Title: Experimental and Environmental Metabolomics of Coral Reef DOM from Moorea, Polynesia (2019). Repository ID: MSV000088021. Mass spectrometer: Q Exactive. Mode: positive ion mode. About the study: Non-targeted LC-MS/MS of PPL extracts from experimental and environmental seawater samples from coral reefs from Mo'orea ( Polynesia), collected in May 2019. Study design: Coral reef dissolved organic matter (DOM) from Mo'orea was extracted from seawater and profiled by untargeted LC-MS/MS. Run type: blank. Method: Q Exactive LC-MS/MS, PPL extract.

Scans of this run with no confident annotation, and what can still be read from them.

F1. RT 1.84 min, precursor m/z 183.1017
m/z 81.0701;19 "C6H9+", 93.0700;36 "C7H9+ (C3H6O3 lost)", 95.0855;38 "C7H11+ (C3H4O3 lost)", 97.0648;42 "C6H9O+ (C4H6O2 lost)", 99.0441;54 "C5H7O2+ (C5H8O lost)", 109.1013;22 "C8H13+ (C2H2O3 lost)", 113.9637;100, 119.0855;25 "C9H11+ (CH2O2 + H2O lost)", 123.0805;77 "C8H11O+ (C2H4O2 lost)", 125.0598;98 "C7H9O2+ (C3H6O lost)", 131.9743;36, 137.0962;63 "C9H13O+ (CH2O2 lost)", 141.9588;19, 147.0807;23 "C10H11O+ (2 H2O lost)", 155.1068;28 "C9H15O2+ (CO lost)", 159.9692;17, 165.0911;96 "C10H13O2+ (H2O lost)", 183.1012;43 "C10H15O3+ (precursor)".
Assignment: C10H15O3+; most likely C10H14O3 as [M+H]+. No structure assigned.

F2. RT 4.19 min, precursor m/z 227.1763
m/z 83.0859;3, 90.9767;21, 100.1122;100 "C6H14N+", 209.1651;29 "C12H21N2O+ (H2O lost)", 227.1757;56 "C12H23N2O2+ (precursor)".
Assignment: [M+H]+ of C12H22N2O2; best candidate, uncertain: 1,8-diazacyclotetradecane-2,7-dione, O=C1CCCCC(=O)NCCCCCCN1.
Candidates for C12H22N2O2 [M+H]+, with the chance of each: 1,8-diazacyclotetradecane-2,7-dione, O=C1CCCCC(=O)NCCCCCCN1 (65%); not listed (35%)

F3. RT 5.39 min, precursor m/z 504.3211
m/z 85.1014;13 "C6H13+", 89.0598;90 "C4H9O2+", 97.1014;4, 111.1172;3, 117.0916;4 "C6H13O2+", 133.0859;52 "C6H13O3+", 177.1130;9 "C8H17O4+", 213.2232;3, 239.1490;23 "C10H23O6+", 257.2488;6 "C16H33O2+", 316.7207;3, 316.7560;5, 407.2828;4 "C21H43O5S+ (CH7NO4 lost)", 407.3369;100 "C22H47O6+ (H3NO3S lost)", 435.1567;3, 440.1556;6.
Assignment: [M+NH4]+ of C22H46O9S; probably C12-alkyl-5-ethoxy-sulfate, CCCCCCCCCCCCOCCOCCOCCOCCOCCOS(=O)(=O)O or a near isomer. Class: Organic sulfuric acids and derivatives.
Candidates for C22H46O9S [M+NH4]+, with the chance of each: C12-alkyl-5-ethoxy-sulfate, CCCCCCCCCCCCOCCOCCOCCOCCOCCOS(=O)(=O)O (74%); not listed (26%)

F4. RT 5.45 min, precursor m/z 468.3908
m/z 85.1014;12 "C6H13+", 87.0441;4, 89.0599;100, 91.8891;4, 97.1012;4 "C7H13+", 99.1171;3, 117.0912;6 "C6H13O2+", 133.0860;47, 177.1123;16, 257.2493;6, 283.1761;13 "C12H27O7+", 451.3633;20 "C24H51O7+ (NH3 lost)".
Assignment: C24H54NO7+; most likely C24H50O7 as [M+NH4]+. No structure assigned. Class: Organooxygen compounds.
Candidates for C24H50O7 [M+NH4]+, with the chance of each: Hexaethylene glycol monododecyl ether, CCCCCCCCCCCCOCCOCCOCCOCCOCCOCCO (38%); CCCCCCCCCCC(C)OCCOCCOCCOCCOCCOCCO (in silico) (5%); not listed (57%)

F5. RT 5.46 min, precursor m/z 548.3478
m/z 85.1013;12 "C6H13+", 89.0598;100 "C4H9O2+", 97.1013;4, 117.0911;3, 133.0861;51 "C6H13O3+", 177.1123;20 "C8H17O4+", 221.1384;3, 239.1491;4, 257.2481;11 "C16H33O2+", 283.1751;15 "C12H27O7+", 301.2743;6 "C18H37O3+", 316.7563;3, 371.1608;3, 451.3633;65 "C24H51O7+ (H3NO3S lost)", 468.3899;11.
Assignment: Tentatively CCCCCCCCCCCCOCCOCCOCCOCCOCCOCCOS(=O)(=O)O or a related isomer (C24H50O10S, [M+NH4]+). Class: Organic sulfuric acids and derivatives.
Candidates for C24H50O10S [M+NH4]+, with the chance of each: CCCCCCCCCCCCOCCOCCOCCOCCOCCOCCOS(=O)(=O)O (70%); not listed (30%)

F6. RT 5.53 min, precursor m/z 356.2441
m/z 117.8482;3, 128.9126;3, 209.1175;75 "C12H17O3+", 213.1427;5, 214.1421;5, 237.1124;100, 255.1228;35 "C13H19O5+", 293.1751;19 "C17H25O4+ (C2H9NO lost)", 311.1858;61 "C17H27O5+ (C2H7N lost)", 321.1703;4.
Assignment: C19H34NO5+; most likely C19H30O5 as [M+NH4]+. No structure assigned.

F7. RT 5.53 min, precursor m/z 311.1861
m/z 111.0441;4 "C6H7O2+", 153.0549;9 "C8H9O3+", 181.0497;5 "C9H9O4+", 181.1223;3, 191.1073;4, 209.1174;100 "C12H17O3+", 237.1124;87 "C13H17O4+ (C4H10O lost)", 255.1226;20 "C13H19O5+ (C4H8 lost)", 293.1751;8 "C17H25O4+ (H2O lost)", 311.1874;6 "C17H27O5+ (precursor)".
Assignment: Best ion formula, uncertain: C17H27O5+.

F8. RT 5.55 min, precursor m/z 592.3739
m/z 85.1014;19 "C6H13+", 87.0445;4, 89.0599;100 "C4H9O2+", 97.1013;4, 111.1172;4, 117.0914;3, 133.0861;66 "C6H13O3+", 177.1123;20 "C8H17O4+", 221.1391;4 "C10H21O5+", 257.2473;11 "C16H33O2+", 283.1758;3, 301.2737;10 "C18H37O3+", 327.2017;12 "C14H31O8+", 495.3901;58 "C26H55O8+ (H3NO3S lost)", 512.4172;16.
Assignment: Tentatively CCCCCCCCCCCCOCCOCCOCCOCCOCCOCCOCCOS(=O)(=O)O or a related isomer (C26H54O11S, [M+NH4]+). Class: Organic sulfuric acids and derivatives.
Candidates for C26H54O11S [M+NH4]+, with the chance of each: CCCCCCCCCCCCOCCOCCOCCOCCOCCOCCOCCOS(=O)(=O)O (57%); not listed (43%)

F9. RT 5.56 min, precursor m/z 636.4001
m/z 85.1014;16 "C6H13+", 87.0441;6 "C4H7O2+", 89.0599;100 "C4H9O2+", 99.1172;3, 111.1169;4, 117.0911;8 "C6H13O2+", 133.0860;58 "C6H13O3+", 177.1123;22 "C8H17O4+", 221.1384;4, 257.2475;12 "C16H33O2+", 283.1742;5, 301.2742;8 "C18H37O3+", 316.7504;3, 316.7829;3, 371.2277;12 "C16H35O9+", 539.4150;42 "C28H59O9+ (H3NO3S lost)", 556.4429;21, 617.0941;4.
Assignment: [M+NH4]+ of C28H58O12S; probably CCCCCCCCCCCCOCCOCCOCCOCCOCCOCCOCCOCCOS(=O)(=O)O or a near isomer. Class: Organic sulfuric acids and derivatives.
Candidates for C28H58O12S [M+NH4]+, with the chance of each: CCCCCCCCCCCCOCCOCCOCCOCCOCCOCCOCCOCCOS(=O)(=O)O (72%); not listed (28%)

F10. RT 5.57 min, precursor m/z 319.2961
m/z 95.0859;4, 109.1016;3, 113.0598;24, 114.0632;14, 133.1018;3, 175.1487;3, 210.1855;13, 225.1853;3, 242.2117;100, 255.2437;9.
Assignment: Formula candidates: C17H39N2O3+ (65% of fragment height).

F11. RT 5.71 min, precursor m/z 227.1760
m/z 83.0857;5 "C6H11+", 90.9767;53, 95.0857;3, 100.1122;100 "C6H14N+", 109.1013;3, 158.9644;5, 209.1651;32 "C12H21N2O+ (H2O lost)", 227.1757;60 "C12H23N2O2+ (precursor)".
Assignment: [M+H]+ of C12H22N2O2; best candidate, uncertain: 1,8-diazacyclotetradecane-2,7-dione, O=C1CCCCC(=O)NCCCCCCN1. This scan alone may not settle the call.
Candidates for C12H22N2O2 [M+H]+, with the chance of each: 1,8-diazacyclotetradecane-2,7-dione, O=C1CCCCC(=O)NCCCCCCN1 (57%); not listed (43%)

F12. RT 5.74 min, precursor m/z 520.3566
m/z 95.1259;4, 98.8535;4, 109.1015;5 "C8H13+", 189.0438;4, 238.2166;100 "C15H28NO+", 251.0472;26 "C12H12O4P+", 256.2273;56, 281.2202;5, 292.7599;4, 307.1096;37 "C16H20O4P+", 316.7643;8, 321.7344;4, 329.2012;4, 363.1724;69 "C20H28O4P+", 371.1613;5, 419.2343;30 "C24H36O4P+", 475.2977;15 "C28H44O4P+ (C2H7N lost)", 502.4564;12.
Assignment: Best ion formula, uncertain: C30H51NO4P+. This scan alone may not settle the call.

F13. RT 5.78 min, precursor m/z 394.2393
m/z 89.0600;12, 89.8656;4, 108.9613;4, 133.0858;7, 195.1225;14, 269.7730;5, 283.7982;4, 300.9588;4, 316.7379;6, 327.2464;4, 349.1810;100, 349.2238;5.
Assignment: Mass differences fit C2H7N to 349.1810. Small ions: 89.0600 C4H9O2+.

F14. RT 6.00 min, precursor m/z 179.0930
m/z 95.0605;23 "C5H7N2+ (C3H4N2O lost)", 97.0767;5 "C5H9N2+ (C3H2N2O lost)", 110.0713;6 "C5H8N3+ (C3H3NO lost)", 111.0917;3, 120.0556;6 "C6H6N3+ (C2H5NO lost)", 136.0873;8 "C7H10N3+ (HNCO lost)", 137.0823;100 "C6H9N4+ (C2H2O lost)", 138.0661;4 "C6H8N3O+ (C2H3N lost)", 138.1024;8, 141.0660;4, 162.1027;6, 179.0938;22 "C8H11N4O+ (precursor)".
Assignment: C8H11N4O+; most likely C8H10N4O as [M+H]+. No structure assigned.
Candidates for C8H10N4O [M+H]+, with the chance of each: CC(=O)Nc1c(C#N)c(C)nn1C (in silico) (11%); not listed (89%)

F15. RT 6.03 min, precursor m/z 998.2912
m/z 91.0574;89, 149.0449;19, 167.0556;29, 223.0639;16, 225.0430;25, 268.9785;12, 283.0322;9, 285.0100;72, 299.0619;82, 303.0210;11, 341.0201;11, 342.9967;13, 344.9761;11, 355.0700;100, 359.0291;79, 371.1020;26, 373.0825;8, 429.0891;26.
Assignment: Reads as siloxane background ion.

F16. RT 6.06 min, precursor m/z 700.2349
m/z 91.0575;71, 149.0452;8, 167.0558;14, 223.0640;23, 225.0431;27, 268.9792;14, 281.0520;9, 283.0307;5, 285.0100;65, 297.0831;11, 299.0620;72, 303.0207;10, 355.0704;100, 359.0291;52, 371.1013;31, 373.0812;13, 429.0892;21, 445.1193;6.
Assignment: Reads as siloxane background ion.

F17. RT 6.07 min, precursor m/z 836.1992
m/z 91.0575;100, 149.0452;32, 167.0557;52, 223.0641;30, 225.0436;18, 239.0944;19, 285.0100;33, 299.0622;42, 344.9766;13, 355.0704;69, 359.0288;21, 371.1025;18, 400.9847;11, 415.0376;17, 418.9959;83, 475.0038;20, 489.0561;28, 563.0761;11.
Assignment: Reads as siloxane background ion.

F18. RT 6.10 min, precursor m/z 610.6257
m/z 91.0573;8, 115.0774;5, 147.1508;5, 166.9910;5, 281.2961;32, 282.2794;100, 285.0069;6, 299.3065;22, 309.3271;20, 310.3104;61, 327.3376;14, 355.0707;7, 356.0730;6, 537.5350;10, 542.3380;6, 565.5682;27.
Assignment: Mass differences fit C2H7N to 565.5682. Formula candidates: C38H80N3O2+ (70% of fragment height). If right, neutral C38H79N3O2, [M+H]+. Assuming C38H80N3O2+: fragment formulas: 565.5682 C36H73N2O2+, 537.5350 C34H69N2O2+, 327.3376 C20H43N2O+, 310.3104 C20H40NO+, 309.3271 C20H41N2+, 299.3065 C18H39N2O+, 282.2794 C18H36NO+, 281.2961 C18H37N2+.

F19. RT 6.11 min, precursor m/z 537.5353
m/z 281.2954;32 "C18H37N2+", 282.2794;100 "C18H36NO+", 299.3060;26 "C18H39N2O+", 537.5349;10 "C34H69N2O2+ (precursor)".
Assignment: [M+H]+ of C34H68N2O2; probably N-[2-(hexadecanoylamino)ethyl]hexadecanamide, CCCCCCCCCCCCCCCC(=O)NCCNC(=O)CCCCCCCCCCCCCCC or a near isomer. Class: Fatty Acyls.
Candidates for C34H68N2O2 [M+H]+, with the chance of each: N-[2-(hexadecanoylamino)ethyl]hexadecanamide, CCCCCCCCCCCCCCCC(=O)NCCNC(=O)CCCCCCCCCCCCCCC (73%); 2-hexyl-N-[2-(2-hexyldecanoylamino)ethyl]decanamide, CCCCCCCCC(CCCCCC)C(=O)NCCNC(=O)C(CCCCCC)CCCCCCCC (4%); not listed (23%)

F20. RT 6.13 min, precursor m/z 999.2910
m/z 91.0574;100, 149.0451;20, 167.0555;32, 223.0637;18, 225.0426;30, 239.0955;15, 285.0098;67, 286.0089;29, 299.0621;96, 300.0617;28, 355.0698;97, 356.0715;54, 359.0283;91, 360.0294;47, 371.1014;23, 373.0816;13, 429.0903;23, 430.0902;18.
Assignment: Reads as siloxane background ion.

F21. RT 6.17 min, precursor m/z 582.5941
m/z 281.2954;32 "C18H37N2+", 282.2794;100 "C18H36NO+", 299.3059;23 "C18H39N2O+", 537.5356;22 "C34H69N2O2+ (C2H7N lost)".
Assignment: Tentatively N-[2-(hexadecanoylamino)ethyl]octadecanamide, CCCCCCCCCCCCCCCCCC(=O)NCCNC(=O)CCCCCCCCCCCCCCC or a related isomer (C36H72N2O2, [M+NH4]+).
Candidates for C36H72N2O2 [M+NH4]+, with the chance of each: N-[2-(hexadecanoylamino)ethyl]octadecanamide, CCCCCCCCCCCCCCCCCC(=O)NCCNC(=O)CCCCCCCCCCCCCCC (65%); not listed (35%)

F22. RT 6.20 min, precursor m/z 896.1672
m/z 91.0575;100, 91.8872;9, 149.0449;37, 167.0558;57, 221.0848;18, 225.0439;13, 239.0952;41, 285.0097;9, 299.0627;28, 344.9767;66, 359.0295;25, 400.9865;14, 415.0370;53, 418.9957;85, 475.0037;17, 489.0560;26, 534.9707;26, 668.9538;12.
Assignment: Reads as siloxane background ion. This scan alone may not settle the call.

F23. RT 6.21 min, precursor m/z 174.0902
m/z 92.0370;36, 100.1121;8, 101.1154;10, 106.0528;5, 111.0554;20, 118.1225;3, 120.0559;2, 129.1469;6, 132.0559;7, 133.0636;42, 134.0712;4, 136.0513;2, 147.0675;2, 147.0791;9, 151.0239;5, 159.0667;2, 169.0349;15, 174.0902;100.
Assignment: Mass differences fit HCN to 147.0791. Small ions: 159.0667 C8H7N4+, 134.0712 C7H8N3+, 100.1121 C6H14N+.

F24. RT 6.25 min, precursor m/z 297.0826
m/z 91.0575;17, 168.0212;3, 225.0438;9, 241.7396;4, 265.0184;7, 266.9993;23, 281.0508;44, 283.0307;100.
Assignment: Likely iron adduct ion: FeC10H25O4S+.

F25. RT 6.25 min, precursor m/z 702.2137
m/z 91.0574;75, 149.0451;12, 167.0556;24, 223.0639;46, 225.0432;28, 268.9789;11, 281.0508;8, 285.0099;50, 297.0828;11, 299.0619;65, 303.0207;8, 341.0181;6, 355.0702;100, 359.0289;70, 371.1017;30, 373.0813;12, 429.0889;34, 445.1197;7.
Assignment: Reads as siloxane background ion.
